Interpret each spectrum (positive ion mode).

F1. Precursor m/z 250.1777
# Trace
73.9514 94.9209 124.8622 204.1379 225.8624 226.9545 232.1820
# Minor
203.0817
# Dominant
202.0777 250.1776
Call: The ion is C13H25NNaO2+. Another ion of the same compound would help confirm this. Observed at 574 s.

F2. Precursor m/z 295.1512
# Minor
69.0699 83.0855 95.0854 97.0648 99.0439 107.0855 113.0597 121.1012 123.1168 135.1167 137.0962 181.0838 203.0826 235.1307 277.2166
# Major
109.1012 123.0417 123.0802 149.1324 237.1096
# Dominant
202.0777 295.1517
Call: Reads as magnesium adduct ion (MgC16H24O2Na+). Observed at 574 s.

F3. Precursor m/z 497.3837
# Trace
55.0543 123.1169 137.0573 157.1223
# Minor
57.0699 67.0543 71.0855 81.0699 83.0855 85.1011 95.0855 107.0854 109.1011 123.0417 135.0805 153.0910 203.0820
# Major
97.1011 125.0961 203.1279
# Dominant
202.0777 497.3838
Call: By mass alone: 157.1223 C9H17O2+, 153.0910 C9H13O2+, 135.0805 C9H11O+, 125.0961 C8H13O+, 123.1169 C9H15+, 109.1011 C8H13+, 107.0854 C8H11+, 97.1011 C7H13+, 95.0855 C7H11+, 85.1011 C6H13+, 83.0855 C6H11+, 81.0699 C6H9+, 71.0855 C5H11+, 67.0543 C5H7+, 57.0699 C4H9+. Observed at 575 s.

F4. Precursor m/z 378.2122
# Trace
58.0389 58.0407 59.0492 85.0649 98.1102 121.1008 125.9233 146.9753 181.8295 342.1846
# Minor
57.0334 [C3H5O+] 97.0646 [C6H9O+] 99.0441 [C5H7O2+] 101.0597 [C5H9O2+] 111.0804 [C7H11O+] 113.0598 [C6H9O2+] 115.0755 [C6H11O2+] 123.0803 320.2290
# Major
203.0821
# Dominant
202.0777
Call: Best ion formula, uncertain: C17H32NO8+. Observed at 575 s.
Chance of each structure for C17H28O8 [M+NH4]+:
C(OCC(COCC1CO1)(COCC1CO1)COCC1CO1)C1CO1 0.19
none of these 0.81

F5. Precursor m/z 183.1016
# Minor
43.0179 [C2H3O+] 97.9687 109.0650 [C7H9O+ (C3H6O2 lost)] 109.1011 [C8H13+ (C2H2O3 lost)] 113.0598 [C6H9O2+ (C4H6O lost)] 119.0856 [C9H11+ (CH2O2 + H2O lost)] 123.1169 125.0598 [C7H9O2+ (C3H6O lost)] 125.0962 [C8H13O+ (C2H2O2 lost)] 147.0807 [C10H11O+ (2 H2O lost)] 154.9903 165.1272
# Major
95.0856 [C7H11+ (C3H4O3 lost)] 105.0335 [C7H5O+ (C3H10O2 lost)] 113.9637 131.9744 137.0961 [C9H13O+ (CH2O2 lost)] 141.9584 159.9692 165.0912 [C10H13O2+ (H2O lost)] 183.1017 [precursor]
# Dominant
123.0805
Call: C10H15O3+; most likely C10H14O3 as [M+H]+. No structure assigned. Observed at 575 s.

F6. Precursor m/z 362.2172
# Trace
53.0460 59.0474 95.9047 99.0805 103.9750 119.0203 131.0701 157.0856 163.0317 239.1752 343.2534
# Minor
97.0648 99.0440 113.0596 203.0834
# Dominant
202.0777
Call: Best ion formula, uncertain: C17H32NO7+. Another ion of the same compound would help confirm this. Some main peaks are unassigned, so the spectrum may be mixed. Observed at 575 s.

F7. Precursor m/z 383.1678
# Trace
311.1847 365.2695
# Minor
109.1014 [C8H13+] 121.0622 [C6H10NaO+] 121.1014 [C9H13+] 123.0807 125.0961 [C8H13O+] 137.0575 [C6H10NaO2+] 137.0962 [C9H13O+] 183.0632 [C7H12NaO4+] 251.1256 [C12H20NaO4+] 253.1048 [C11H18NaO5+] 277.2521 295.1518 [C14H24NaO5+ (C3H4O3 lost)] 319.2635 329.2472 347.2577 360.0296
# Major
123.0418 [C5H8NaO2+] 203.0817 383.1679 [precursor]
# Dominant
202.0777
Call: Best ion formula, uncertain: C17H28NaO8+. This spectrum alone may not be enough to confirm it. Observed at 576 s.

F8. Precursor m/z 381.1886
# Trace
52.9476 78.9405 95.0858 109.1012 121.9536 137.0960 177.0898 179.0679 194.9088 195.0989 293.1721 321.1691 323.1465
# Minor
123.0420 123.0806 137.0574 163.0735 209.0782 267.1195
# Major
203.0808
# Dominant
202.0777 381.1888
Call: C18H30NaO7+; most likely C18H30O7 as [M+Na]+. No structure assigned. Observed at 576 s.

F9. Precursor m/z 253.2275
# Trace
69.0698 [C5H9+] 81.0699 [C6H9+] 83.0855 [C6H11+] 95.0855 [C7H11+] 121.9662 123.0417 123.1167 [C9H15+] 137.1326 144.9819 185.9034 193.1948 [C14H25+ (CH4N2O lost)] 195.1008 197.1647 [C11H21N2O+ (C4H8 lost)] 203.0826 229.8933
# Minor
73.0396 [C2H5N2O+] 109.1010 [C8H13+] 154.1591 [C10H20N+ (C5H9NO lost)] 155.1178 [C8H15N2O+ (C7H14 lost)]
# Major
202.0777
# Dominant
210.2216 [C14H28N+ (HNCO lost)] 253.2273 [precursor]
Call: Best ion formula, uncertain: C15H29N2O+. This spectrum alone may not be enough to confirm it. Observed at 577 s.

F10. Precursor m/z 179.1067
# Trace
105.0697 [C8H9+ (C3H6O2 lost)] 109.0647 [C7H9O+ (C4H6O lost)] 123.1169 [C9H15+ (C2O2 lost)] 127.9799 135.0812 [C9H11O+ (C2H4O lost)] 136.0882 137.0600 [C8H9O2+ (C3H6 lost)]
# Minor
43.0178 [C2H3O+] 95.0855 [C7H11+ (C4H4O2 lost)] 107.0854 [C8H11+ (C3H4O2 lost)] 109.1011 [C8H13+ (C3H2O2 lost)] 119.0854 [C9H11+ (C2H4O2 lost)] 121.0648 [C8H9O+ (C3H6O lost)] 121.1012 [C9H13+ (C2H2O2 lost)] 123.0803 133.1012 [C10H13+ (CH2O2 lost)] 151.1117 [C10H15O+ (CO lost)] 155.9746 161.0962 [C11H13O+ (H2O lost)] 161.1326
# Major
137.0961 [C9H13O+ (C2H2O lost)]
# Dominant
179.1067 [precursor]
Call: C11H15O2+; most likely C11H14O2 as [M+H]+. No structure assigned. Observed at 577 s.
Chance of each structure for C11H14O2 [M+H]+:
3-acetyl-2,4,4-trimethylcyclohexa-2,5-dien-1-one, CC(=O)C1=C(C)C(=O)C=CC1(C)C 0.16
2,6-dimethyl-6-(2-oxopropyl)cyclohexa-2,4-dien-1-one, CC(=O)CC1(C)C=CC=C(C)C1=O 0.10
5-acetyl-4,6,6-trimethylcyclohexa-2,4-dien-1-one, CC(=O)C1=C(C)C=CC(=O)C1(C)C 0.07
none of these 0.67

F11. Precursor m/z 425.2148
# Trace
123.1162 179.0675 238.0293 261.7846 295.1522 416.7220
# Minor
95.0855 [C7H11+] 97.0649 [C6H9O+] 111.0810 [C7H11O+] 123.0416 [C5H8NaO2+] 123.0805 137.0572 [C6H10NaO2+] 137.0963 [C9H13O+] 181.0836 [C8H14NaO3+] 193.0845 [C9H14NaO3+] 195.0994 [C9H16NaO3+] 203.0828 223.0937 [C10H16NaO4+] 235.0955 237.1100 [C11H18NaO4+]
# Major
425.2147 [precursor]
# Dominant
202.0777
Call: Best ion formula, uncertain: C20H34NaO8+. This spectrum alone may not be enough to confirm it. Observed at 578 s.

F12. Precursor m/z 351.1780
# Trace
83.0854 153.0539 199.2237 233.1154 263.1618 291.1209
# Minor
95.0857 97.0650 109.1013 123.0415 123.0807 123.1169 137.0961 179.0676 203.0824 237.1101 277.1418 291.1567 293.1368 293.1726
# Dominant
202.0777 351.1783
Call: Best ion formula, uncertain: C17H28NaO6+. Observed at 578 s.

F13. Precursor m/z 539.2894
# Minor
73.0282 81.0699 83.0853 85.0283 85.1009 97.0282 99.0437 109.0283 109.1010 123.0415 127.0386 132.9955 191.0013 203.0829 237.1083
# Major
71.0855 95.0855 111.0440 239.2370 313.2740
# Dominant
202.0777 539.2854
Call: Ranked ion formulas (unconfirmed): C26H43N4O6S+ 0.12. By mass alone: 127.0386 C6H7O3+, 111.0440 C6H7O2+, 109.1010 C8H13+, 109.0283 C6H5O2+, 99.0437 C5H7O2+, 97.0282 C5H5O2+, 95.0855 C7H11+, 85.1009 C6H13+, 85.0283 C4H5O2+, 83.0853 C6H11+, 81.0699 C6H9+, 73.0282 C3H5O2+, 71.0855 C5H11+. Observed at 578 s.

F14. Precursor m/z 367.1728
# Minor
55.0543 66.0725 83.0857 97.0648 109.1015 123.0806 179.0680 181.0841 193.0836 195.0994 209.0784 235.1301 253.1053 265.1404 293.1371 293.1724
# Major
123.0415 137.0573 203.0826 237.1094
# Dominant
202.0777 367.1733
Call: C17H28NaO7+; most likely C17H28O7 as [M+Na]+. No structure assigned. Observed at 579 s.

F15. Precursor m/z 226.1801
# Trace
71.0855 [C5H11+] 114.0916 [C6H12NO+] 117.9796 124.1117 [C8H14N+]
# Minor
69.0699 [C5H9+] 81.0699 [C6H9+] 83.0855 [C6H11+] 95.0855 [C7H11+] 97.1011 [C7H13+] 107.0855 [C8H11+] 109.1011 [C8H13+] 121.1013 [C9H13+] 173.1325 [C13H17+ (2 H2O + NH3 lost)] 181.1587 [C12H21O+ (CH3NO lost)] 184.2058 198.1854 [C12H24NO+ (CO lost)] 203.0826 208.1694 [C13H22NO+ (H2O lost)]
# Major
163.1481 [C12H19+ (CH5NO2 lost)] 180.1747 [C12H22N+ (CH2O2 lost)]
# Dominant
202.0777 226.1801 [precursor]
Call: The ion is C13H24NO2+. Observed at 579 s.

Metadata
MS platform: Orbitrap Exploris 480
Sample: method: Pos mode, MS2, Orbitrap Exploris 480, C18; run type: blank
Data set: DOM Interlab Ring Trial LCMS - Lab 26
Repository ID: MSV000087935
